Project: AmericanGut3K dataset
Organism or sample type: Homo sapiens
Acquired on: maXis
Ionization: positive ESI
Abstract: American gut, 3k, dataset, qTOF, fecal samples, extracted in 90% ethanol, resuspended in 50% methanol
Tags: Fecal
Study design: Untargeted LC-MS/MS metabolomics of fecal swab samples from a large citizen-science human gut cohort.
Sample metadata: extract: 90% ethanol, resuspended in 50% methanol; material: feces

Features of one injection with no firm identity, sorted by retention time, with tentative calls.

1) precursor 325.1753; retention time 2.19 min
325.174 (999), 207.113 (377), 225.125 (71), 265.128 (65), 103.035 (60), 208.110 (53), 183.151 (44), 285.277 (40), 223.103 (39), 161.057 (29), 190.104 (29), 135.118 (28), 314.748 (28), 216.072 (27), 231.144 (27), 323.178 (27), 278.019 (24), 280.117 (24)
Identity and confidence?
C16H25N2O5+; most likely C16H24N2O5 as [M+H]+. No structure assigned. This scan alone may not settle the call. (p = 0.77).
Peak formulas, by exact mass: 325.174: C16H25N2O5+ (precursor); 280.117: C14H18NO5+; 208.110: C15H14N+; 207.113: C11H15N2O2+

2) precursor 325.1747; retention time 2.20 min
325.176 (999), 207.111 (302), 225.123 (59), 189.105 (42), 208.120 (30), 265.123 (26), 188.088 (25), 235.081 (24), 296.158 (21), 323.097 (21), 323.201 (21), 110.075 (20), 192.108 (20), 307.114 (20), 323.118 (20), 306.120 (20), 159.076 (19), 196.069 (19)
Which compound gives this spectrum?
C16H25N2O5+; most likely C16H24N2O5 as [M+H]+. No structure assigned. This scan alone may not settle the call. (p = 0.76).
Peak formulas, by exact mass: 225.123: C11H17N2O3+; 207.111: C11H15N2O2+; 159.076: C6H11N2O3+

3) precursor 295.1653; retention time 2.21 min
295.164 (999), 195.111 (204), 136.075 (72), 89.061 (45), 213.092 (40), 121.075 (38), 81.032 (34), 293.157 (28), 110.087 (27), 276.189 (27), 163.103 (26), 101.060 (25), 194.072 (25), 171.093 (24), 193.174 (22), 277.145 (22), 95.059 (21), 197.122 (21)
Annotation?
C15H23N2O4+; most likely C15H22N2O4 as [M+H]+. No structure assigned. This scan alone may not settle the call. (p = 0.77).
Peak formulas, by exact mass: 295.164: C15H23N2O4+ (precursor); 195.111: C10H15N2O2+; 136.075: C8H10NO+; 121.075: C7H9N2+; 101.060: C5H9O2+; 95.059: C5H7N2+; 81.032: C5H5O+

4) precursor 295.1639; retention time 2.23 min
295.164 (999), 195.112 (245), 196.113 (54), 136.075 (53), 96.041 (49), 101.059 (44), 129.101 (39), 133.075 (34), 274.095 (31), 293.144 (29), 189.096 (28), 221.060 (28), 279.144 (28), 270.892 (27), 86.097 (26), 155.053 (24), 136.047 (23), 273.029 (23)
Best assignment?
C15H23N2O4+; most likely C15H22N2O4 as [M+H]+. No structure assigned. This scan alone may not settle the call. (p = 0.76).
Peak formulas, by exact mass: 295.164: C15H23N2O4+ (precursor); 195.112: C10H15N2O2+; 136.075: C8H10NO+; 133.075: C8H9N2+; 129.101: C6H13N2O+; 101.059: C5H9O2+

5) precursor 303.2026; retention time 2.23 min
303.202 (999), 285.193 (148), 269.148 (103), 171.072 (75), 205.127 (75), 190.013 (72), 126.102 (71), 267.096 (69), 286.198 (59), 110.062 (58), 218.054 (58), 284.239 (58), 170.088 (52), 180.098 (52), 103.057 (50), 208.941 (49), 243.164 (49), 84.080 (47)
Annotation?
Small ions: 84.080 C5H10N+.

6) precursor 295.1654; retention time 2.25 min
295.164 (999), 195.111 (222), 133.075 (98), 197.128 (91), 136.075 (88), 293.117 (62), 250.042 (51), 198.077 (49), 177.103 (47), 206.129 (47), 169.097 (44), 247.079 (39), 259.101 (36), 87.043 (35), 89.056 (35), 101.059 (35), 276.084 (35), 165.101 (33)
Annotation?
Likely H-Leu-Tyr-OH, CC(C)CC(N)C(=O)NC(Cc1ccc(O)cc1)C(=O)O or a close isomer (C15H22N2O4, [M+H]+). Likely class: Carboxylic acids and derivatives. This scan alone may not settle the call. (p = 0.75).
Structure candidates for C15H22N2O4 [M+H]+, most likely first: H-Leu-Tyr-OH, CC(C)CC(N)C(=O)NC(Cc1ccc(O)cc1)C(=O)O: 0.39; Ile-Tyr, CCC(C)C(N)C(=O)NC(Cc1ccc(O)cc1)C(=O)O: 0.09; none of these: 0.52
Peak formulas, by exact mass: 295.164: C15H23N2O4+ (precursor); 197.128: C10H17N2O2+; 195.111: C10H15N2O2+; 169.097: C8H13N2O2+; 165.101: C9H13N2O+; 136.075: C8H10NO+; 133.075: C8H9N2+; 101.059: C5H9O2+; 87.043: C4H7O2+

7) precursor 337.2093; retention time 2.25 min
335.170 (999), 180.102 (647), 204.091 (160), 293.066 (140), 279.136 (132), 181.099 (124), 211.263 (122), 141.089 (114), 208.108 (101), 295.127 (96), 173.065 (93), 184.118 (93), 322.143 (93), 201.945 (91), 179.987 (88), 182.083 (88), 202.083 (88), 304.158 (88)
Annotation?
Composition C16H30N2NaO4+; not identified further. This scan alone may not settle the call.

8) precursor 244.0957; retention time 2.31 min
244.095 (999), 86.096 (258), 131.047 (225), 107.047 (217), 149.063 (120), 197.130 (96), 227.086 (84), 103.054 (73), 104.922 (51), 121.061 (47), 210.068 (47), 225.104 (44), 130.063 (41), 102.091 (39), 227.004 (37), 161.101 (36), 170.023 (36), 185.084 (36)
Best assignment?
Best ion formula, uncertain: C14H14NO3+.

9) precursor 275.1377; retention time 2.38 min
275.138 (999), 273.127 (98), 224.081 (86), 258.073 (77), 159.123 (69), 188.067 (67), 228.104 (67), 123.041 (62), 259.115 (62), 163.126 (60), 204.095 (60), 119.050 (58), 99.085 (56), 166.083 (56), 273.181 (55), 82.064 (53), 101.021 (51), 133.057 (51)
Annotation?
Best ion formula, uncertain: C15H19N2O3+. This scan alone may not settle the call.

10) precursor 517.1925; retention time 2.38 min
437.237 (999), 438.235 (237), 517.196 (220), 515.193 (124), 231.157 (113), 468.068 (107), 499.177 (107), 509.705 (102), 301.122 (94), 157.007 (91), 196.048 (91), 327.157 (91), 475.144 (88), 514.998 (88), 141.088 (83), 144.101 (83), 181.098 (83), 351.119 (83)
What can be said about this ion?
Best ion formula, uncertain: C18H38NaO13S+. This ion alone may not settle the call.

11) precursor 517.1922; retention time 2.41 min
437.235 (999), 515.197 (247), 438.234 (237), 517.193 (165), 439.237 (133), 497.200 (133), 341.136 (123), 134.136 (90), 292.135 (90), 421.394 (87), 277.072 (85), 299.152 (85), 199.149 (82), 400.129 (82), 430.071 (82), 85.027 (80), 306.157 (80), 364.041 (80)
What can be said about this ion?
Best ion formula, uncertain: C18H38NaO13S+. This ion alone may not settle the call. (p = 0.69).
Peak formulas, by exact mass: 517.193: C18H38NaO13S+ (precursor); 437.235: C18H38NaO10+; 299.152: C12H27O6S+; 277.072: C11H17O6S+; 199.149: C12H23S+; 85.027: C4H5O2+

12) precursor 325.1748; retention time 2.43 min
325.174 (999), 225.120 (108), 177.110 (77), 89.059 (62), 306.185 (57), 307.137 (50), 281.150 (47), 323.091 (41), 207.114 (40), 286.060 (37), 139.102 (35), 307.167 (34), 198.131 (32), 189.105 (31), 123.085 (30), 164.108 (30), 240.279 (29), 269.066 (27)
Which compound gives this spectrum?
Tentative formulas, best first: C16H25N2O5+ 0.62. If right, neutral C16H24N2O5, [M+H]+. Assuming C16H25N2O5+: fragments: 225.120 C11H17N2O3+, 177.110 C8H17O4+, 89.059 C4H9O2+.

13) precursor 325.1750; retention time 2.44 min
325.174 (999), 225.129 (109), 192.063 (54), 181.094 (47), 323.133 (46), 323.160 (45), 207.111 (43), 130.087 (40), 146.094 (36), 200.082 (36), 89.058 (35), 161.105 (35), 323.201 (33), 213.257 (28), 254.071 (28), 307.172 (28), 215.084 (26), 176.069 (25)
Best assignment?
Best ion formula, uncertain: C14H26N2NaO5+. This ion alone may not settle the call.

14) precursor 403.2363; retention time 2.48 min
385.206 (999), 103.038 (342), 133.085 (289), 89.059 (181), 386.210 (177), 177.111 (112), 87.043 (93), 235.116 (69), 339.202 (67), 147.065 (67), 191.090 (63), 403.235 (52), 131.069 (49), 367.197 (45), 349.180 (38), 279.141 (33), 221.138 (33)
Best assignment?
Probably not a sample metabolite as such: magnesium adduct ion, MgC14H36N4O6Na+. (p = 0.73)

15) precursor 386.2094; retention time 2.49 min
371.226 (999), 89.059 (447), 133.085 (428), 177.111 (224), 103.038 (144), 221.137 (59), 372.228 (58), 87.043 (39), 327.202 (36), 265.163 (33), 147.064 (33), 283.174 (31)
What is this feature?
Probably not a sample metabolite as such: magnesium adduct ion, MgC13H34N2O9+. This scan alone may not settle the call. (p = 0.68)

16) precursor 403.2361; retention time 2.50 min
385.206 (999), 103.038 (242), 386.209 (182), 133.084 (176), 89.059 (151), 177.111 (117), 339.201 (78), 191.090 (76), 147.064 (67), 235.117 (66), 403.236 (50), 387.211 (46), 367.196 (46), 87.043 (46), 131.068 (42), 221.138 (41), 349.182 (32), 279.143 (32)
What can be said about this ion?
Probably not a sample metabolite as such: magnesium adduct ion, MgC14H36N4O6Na+. (p = 0.73)

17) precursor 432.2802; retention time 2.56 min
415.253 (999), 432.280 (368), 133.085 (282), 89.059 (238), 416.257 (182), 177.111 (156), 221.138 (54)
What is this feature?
Likely Nonaethylene glycol, OCCOCCOCCOCCOCCOCCOCCOCCOCCO (C18H38O10, [M+NH4]+). Likely class: Organooxygen compounds. (p = 0.87).
Structure candidates for C18H38O10 [M+NH4]+, most likely first: Nonaethylene glycol, OCCOCCOCCOCCOCCOCCOCCOCCOCCO: 0.87; none of these: 0.13
Peak formulas, by exact mass: 432.280: C18H42NO10+ (precursor); 415.253: C18H39O10+; 221.138: C10H21O5+; 177.111: C8H17O4+; 133.085: C6H13O3+; 89.059: C4H9O2+

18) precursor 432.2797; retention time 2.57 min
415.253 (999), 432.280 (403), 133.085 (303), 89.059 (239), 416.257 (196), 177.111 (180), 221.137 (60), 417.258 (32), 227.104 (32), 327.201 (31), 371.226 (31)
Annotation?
Likely Nonaethylene glycol, OCCOCCOCCOCCOCCOCCOCCOCCOCCO (C18H38O10, [M+NH4]+). Likely class: Organooxygen compounds. (p = 0.87).
Structure candidates for C18H38O10 [M+NH4]+, most likely first: Nonaethylene glycol, OCCOCCOCCOCCOCCOCCOCCOCCOCCO: 0.87; none of these: 0.13
Peak formulas, by exact mass: 432.280: C18H42NO10+ (precursor); 415.253: C18H39O10+; 221.137: C10H21O5+; 177.111: C8H17O4+; 133.085: C6H13O3+; 89.059: C4H9O2+

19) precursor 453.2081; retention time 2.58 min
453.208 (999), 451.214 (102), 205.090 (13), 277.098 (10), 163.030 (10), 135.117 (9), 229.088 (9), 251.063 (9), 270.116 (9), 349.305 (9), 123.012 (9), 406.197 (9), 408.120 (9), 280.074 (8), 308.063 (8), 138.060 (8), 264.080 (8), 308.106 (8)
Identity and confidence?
Best ion formula, uncertain: C24H31F2O6+. This scan alone may not settle the call.

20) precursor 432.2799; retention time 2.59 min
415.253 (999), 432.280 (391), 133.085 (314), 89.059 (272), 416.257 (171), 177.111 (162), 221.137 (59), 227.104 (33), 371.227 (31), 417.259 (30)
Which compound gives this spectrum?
Likely Nonaethylene glycol, OCCOCCOCCOCCOCCOCCOCCOCCOCCO (C18H38O10, [M+NH4]+). Likely class: Organooxygen compounds. (p = 0.87).
Structure candidates for C18H38O10 [M+NH4]+, most likely first: Nonaethylene glycol, OCCOCCOCCOCCOCCOCCOCCOCCOCCO: 0.87; none of these: 0.13
Peak formulas, by exact mass: 432.280: C18H42NO10+ (precursor); 415.253: C18H39O10+; 221.137: C10H21O5+; 177.111: C8H17O4+; 133.085: C6H13O3+; 89.059: C4H9O2+

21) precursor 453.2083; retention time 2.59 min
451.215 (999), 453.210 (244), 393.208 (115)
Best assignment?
Composition C18H38KO10+; not identified further. This ion alone may not settle the call. Some main peaks are unassigned, so the spectrum may be mixed.

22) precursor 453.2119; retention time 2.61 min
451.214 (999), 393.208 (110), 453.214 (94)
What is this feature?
Best ion formula, uncertain: C18H38KO10+. This ion alone may not settle the call. Some main peaks are unassigned, so the spectrum may be mixed.

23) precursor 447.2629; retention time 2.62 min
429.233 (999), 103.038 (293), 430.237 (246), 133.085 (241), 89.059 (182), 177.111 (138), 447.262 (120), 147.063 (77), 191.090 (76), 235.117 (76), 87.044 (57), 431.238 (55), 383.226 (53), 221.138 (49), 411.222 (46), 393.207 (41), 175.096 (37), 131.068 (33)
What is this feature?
Small ions: 103.038 C4H7O3+, 89.059 C4H9O2+, 87.044 C4H7O2+.

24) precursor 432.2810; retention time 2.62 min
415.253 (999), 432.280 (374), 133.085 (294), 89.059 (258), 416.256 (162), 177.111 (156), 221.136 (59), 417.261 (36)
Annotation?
Likely Nonaethylene glycol, OCCOCCOCCOCCOCCOCCOCCOCCOCCO (C18H38O10, [M+NH4]+). Likely class: Organooxygen compounds. (p = 0.87).
Structure candidates for C18H38O10 [M+NH4]+, most likely first: Nonaethylene glycol, OCCOCCOCCOCCOCCOCCOCCOCCOCCO: 0.87; none of these: 0.13
Peak formulas, by exact mass: 432.280: C18H42NO10+ (precursor); 415.253: C18H39O10+; 221.136: C10H21O5+; 177.111: C8H17O4+; 133.085: C6H13O3+; 89.059: C4H9O2+

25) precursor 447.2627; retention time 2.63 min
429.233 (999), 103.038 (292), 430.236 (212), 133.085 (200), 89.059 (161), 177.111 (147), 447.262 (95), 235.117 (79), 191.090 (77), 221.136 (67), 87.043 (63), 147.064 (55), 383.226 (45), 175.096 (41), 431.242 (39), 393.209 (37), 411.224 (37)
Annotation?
Small ions: 103.038 C4H7O3+, 89.059 C4H9O2+, 87.043 C4H7O2+.
